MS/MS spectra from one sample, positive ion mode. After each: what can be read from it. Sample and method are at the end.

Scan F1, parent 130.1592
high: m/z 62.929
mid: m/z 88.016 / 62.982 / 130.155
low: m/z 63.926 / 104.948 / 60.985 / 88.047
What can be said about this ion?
Ion formula probably C8H20N+. Much of the strong signal is not assigned to this ion. Retention 13.8 min.

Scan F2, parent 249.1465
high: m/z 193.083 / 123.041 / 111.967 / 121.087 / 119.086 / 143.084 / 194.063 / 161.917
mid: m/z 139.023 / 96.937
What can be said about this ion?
Precursor loses C4H8 to 193.083. Formula: undetermined. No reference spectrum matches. Retention 13.9 min.

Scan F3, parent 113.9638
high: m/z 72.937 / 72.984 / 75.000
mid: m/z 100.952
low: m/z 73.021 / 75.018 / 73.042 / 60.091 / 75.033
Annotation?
Reads as inorganic or metal-containing ion. Retention 13.6 min.

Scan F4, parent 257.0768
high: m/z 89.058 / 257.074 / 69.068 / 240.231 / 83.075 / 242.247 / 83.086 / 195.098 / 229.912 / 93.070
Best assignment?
By mass alone: 93.070 C7H9+, 83.086 C6H11+. Formula: undetermined. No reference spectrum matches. Retention 13.8 min.

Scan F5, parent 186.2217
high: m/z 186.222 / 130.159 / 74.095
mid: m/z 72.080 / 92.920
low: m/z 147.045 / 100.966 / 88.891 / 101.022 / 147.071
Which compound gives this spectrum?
The ion is C12H28N+. Likely class: Organonitrogen compounds. This scan alone may not settle the call. Retention 14.0 min.
Peak assignments: 186.222 C12H28N+ (precursor) | 130.159 C8H20N+ loss of C4H8 | 72.080 C4H10N+

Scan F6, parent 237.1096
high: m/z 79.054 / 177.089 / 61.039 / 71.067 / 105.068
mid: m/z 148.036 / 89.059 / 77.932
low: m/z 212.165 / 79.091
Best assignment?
Ion formula probably C11H18NaO4+. Retention 13.9 min.
Chance of each structure for C11H18O4 [M+Na]+: CC(=O)OC(C)CC=CC1OCC(C)O1 (in silico) 7% | [(Z)-7-acetyloxyhept-4-enyl] acetate, CC(=O)OCCC=CCCCOC(C)=O 5% | other 88%
Peak assignments: 177.089 C9H14NaO2+ loss of C2H4O2 | 89.059 C4H9O2+ | 79.054 C6H7+

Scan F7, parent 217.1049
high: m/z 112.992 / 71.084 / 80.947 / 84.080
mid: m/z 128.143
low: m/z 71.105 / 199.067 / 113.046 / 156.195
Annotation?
By mass alone: 84.080 C5H10N+. Often a marker: 84.080 (lysine or pipecolate immonium); isomers are possible. Formula: undetermined. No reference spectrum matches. Retention 13.7 min.

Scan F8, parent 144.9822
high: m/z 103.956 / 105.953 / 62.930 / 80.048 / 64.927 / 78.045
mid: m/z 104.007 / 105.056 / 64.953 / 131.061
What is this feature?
Reads as inorganic or metal-containing ion. Retention 13.5 min.

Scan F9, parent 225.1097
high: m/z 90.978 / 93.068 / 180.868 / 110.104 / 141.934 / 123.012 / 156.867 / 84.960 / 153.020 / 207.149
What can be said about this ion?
Ion formula probably C10H18NaO4+. This scan alone may not settle the call. Much of the strong signal is not assigned to this ion. Retention 13.9 min.

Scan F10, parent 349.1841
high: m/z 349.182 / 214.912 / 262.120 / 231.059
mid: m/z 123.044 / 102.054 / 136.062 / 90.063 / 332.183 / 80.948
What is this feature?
By mass alone: 123.044 C7H7O2+, 102.054 C4H8NO2+. Formula: undetermined. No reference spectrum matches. Retention 13.8 min.

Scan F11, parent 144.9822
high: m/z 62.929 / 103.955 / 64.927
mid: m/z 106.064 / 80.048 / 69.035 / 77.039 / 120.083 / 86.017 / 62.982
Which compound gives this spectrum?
Reads as inorganic or metal-containing ion. Retention 14.0 min.

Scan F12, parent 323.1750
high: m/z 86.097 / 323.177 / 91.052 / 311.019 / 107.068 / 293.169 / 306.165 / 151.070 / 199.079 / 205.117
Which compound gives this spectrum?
Ion formula probably C20H23N2O2+. Much of the strong signal is not assigned to this ion. Retention 14.0 min.

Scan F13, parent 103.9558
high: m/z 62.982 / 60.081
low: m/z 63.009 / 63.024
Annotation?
Reads as inorganic or metal-containing ion. This scan alone may not settle the call. Retention 13.6 min.

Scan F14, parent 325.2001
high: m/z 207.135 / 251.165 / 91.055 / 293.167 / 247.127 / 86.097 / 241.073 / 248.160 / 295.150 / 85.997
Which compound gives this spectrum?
By mass alone: 91.055 C7H7+, 86.097 C5H12N+. Often a marker: 91.055 (benzyl or tropylium), 86.097 (leucine or isoleucine immonium); isomers are possible. Formula: undetermined. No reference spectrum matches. Retention 13.9 min.

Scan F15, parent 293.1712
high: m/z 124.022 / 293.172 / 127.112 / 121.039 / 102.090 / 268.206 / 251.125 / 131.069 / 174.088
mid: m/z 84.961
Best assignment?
Precursor loses C3H6 to 251.125. By mass alone: 127.112 C8H15O+. Formula: undetermined. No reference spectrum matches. Retention 13.7 min.

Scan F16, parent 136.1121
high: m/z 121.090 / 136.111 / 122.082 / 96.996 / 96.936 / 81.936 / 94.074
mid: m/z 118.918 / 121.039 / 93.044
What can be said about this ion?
Ion formula probably C9H14N+. Much of the strong signal is not assigned to this ion. Retention 13.9 min.

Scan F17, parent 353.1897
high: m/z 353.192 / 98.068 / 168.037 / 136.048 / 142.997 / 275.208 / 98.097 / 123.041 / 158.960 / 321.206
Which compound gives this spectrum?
By mass alone: 142.997 C5H3O5+, 98.097 C6H12N+. Formula: undetermined. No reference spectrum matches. Retention 14.0 min.

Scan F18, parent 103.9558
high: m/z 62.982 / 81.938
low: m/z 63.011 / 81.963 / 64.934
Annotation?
Reads as inorganic or metal-containing ion. Retention 14.1 min.

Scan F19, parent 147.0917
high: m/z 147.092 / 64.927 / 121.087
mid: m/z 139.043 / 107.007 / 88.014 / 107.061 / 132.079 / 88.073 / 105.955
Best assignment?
Ion formula probably C9H11N2+. This scan alone may not settle the call. Much of the strong signal is not assigned to this ion. Retention 13.5 min.

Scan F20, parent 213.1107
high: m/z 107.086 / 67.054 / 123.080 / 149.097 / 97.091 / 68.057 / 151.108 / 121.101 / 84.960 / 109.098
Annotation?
The ion is C11H17O4+. This scan alone may not settle the call. Retention 13.7 min.

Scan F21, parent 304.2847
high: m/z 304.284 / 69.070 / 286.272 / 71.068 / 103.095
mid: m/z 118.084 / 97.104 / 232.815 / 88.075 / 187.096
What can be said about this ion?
Ion formula probably C17H38NO3+. Much of the strong signal is not assigned to this ion. Retention 13.6 min.

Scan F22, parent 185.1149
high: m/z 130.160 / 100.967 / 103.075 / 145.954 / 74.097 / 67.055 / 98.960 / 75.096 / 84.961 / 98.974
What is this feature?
By mass alone: 74.097 C4H12N+. Formula: undetermined. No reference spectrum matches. Retention 13.6 min.

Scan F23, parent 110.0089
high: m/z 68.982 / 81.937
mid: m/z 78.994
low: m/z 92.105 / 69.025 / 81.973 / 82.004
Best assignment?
Reads as inorganic or metal-containing ion. Retention 13.9 min.

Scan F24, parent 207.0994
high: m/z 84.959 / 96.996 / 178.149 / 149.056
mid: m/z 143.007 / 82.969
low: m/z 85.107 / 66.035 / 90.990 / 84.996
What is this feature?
Ion formula probably C10H16NaO3+. This ion alone may not settle the call. Much of the strong signal is not assigned to this ion. Retention 13.9 min.

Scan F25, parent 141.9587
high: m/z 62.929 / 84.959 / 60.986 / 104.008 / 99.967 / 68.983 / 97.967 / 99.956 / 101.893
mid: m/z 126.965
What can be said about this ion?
Reads as inorganic or metal-containing ion. Retention 14.0 min.

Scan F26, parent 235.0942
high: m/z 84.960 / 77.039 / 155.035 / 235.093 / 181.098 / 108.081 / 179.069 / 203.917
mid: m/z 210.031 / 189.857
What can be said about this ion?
Ion formula probably C11H16NaO4+. This ion alone may not settle the call. Much of the strong signal is not assigned to this ion. Retention 13.7 min.

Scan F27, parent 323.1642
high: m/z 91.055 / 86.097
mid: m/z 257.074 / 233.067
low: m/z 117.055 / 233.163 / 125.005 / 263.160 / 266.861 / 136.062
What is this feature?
By mass alone: 117.055 C5H9O3+, 91.055 C7H7+, 86.097 C5H12N+. Often a marker: 91.055 (benzyl or tropylium), 86.097 (leucine or isoleucine immonium); isomers are possible. Formula: undetermined. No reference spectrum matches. Retention 13.7 min.

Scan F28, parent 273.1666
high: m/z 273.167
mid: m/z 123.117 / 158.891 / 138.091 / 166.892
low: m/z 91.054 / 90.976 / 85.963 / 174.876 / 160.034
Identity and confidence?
By mass alone: 123.117 C9H15+, 91.054 C7H7+. Often a marker: 91.054 (benzyl or tropylium); isomers are possible. Formula: undetermined. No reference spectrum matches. Retention 13.5 min.

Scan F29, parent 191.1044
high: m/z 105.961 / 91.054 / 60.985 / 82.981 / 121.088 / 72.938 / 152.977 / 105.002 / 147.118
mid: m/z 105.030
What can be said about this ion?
Ion formula probably C10H16NaO2+. This scan alone may not settle the call. Much of the strong signal is not assigned to this ion. Retention 13.5 min.

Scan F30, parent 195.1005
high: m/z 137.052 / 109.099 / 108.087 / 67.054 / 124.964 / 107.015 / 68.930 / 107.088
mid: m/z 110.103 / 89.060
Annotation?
Ion formula probably C11H15O3+. This scan alone may not settle the call. Much of the strong signal is not assigned to this ion. Retention 13.8 min.

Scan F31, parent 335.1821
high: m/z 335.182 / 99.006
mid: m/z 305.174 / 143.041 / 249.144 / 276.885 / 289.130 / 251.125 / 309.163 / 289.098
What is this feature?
Ion formula probably C17H28NaO5+. Retention 13.7 min.

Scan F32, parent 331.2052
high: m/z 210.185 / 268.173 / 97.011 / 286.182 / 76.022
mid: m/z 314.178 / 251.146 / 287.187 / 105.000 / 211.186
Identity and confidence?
Precursor loses NH3 to 314.178. Tentative formulas, best first: C16H31N2O3S+ (66% of fragment height). Top candidate: [M+H]+ of C16H30N2O3S. If C16H31N2O3S+: fragments: 314.178 C16H28NO3S+, 286.182 C15H28NO2S+, 268.173 C15H26NOS+, 251.146 C15H23OS+, 210.185 C13H24NO+, 105.000 C3H5O2S+, 97.011 C5H5S+, 76.022 C2H6NS+. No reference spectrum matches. Retention 14.1 min.

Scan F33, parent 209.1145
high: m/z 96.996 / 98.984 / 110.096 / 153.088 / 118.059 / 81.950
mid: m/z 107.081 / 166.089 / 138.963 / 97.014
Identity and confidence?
By mass alone: 107.081 C3H11N2O2+. Formula: undetermined. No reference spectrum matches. Retention 13.8 min.

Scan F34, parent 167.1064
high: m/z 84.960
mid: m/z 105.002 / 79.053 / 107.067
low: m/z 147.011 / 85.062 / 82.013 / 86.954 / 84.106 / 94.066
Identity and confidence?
Ion formula probably C10H15O2+. Much of the strong signal is not assigned to this ion. Retention 13.8 min.

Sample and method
Source: Homo sapiens
MS platform: 6540 Q-TOF LC/MS
Material: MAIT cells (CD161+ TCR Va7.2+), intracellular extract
Time: 16 h
Treatment: anti-CD3/CD28 antibodies
Dataset: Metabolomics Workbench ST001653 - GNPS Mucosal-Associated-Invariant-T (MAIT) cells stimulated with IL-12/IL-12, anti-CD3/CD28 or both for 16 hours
